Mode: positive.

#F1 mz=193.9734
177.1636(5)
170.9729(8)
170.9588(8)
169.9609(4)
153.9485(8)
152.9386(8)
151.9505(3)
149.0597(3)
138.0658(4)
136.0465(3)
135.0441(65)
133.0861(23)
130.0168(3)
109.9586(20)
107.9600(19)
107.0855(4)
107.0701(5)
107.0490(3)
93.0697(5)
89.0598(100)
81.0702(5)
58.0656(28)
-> Formula: undetermined. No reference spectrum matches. RT 0.3 min.

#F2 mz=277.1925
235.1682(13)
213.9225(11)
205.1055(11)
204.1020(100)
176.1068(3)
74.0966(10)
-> Low-mass fragments fit 74.0966 C4H12N+. Formula candidates: C16H25N2O2+, score 0.22. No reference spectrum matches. RT 1.0 min.

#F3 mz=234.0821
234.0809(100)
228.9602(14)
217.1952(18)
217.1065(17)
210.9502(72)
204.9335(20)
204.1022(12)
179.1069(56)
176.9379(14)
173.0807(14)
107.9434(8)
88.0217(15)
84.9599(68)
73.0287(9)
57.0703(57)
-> Formula: undetermined. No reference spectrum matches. RT 1.7 min.

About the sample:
Source: Homo sapiens
Instrument: Q Exactive
Study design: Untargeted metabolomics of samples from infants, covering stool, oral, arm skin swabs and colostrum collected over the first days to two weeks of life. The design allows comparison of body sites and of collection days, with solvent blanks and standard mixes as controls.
Extract: ethanol-water (9:1)
Method: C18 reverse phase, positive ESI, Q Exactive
Run type: standard
MassIVE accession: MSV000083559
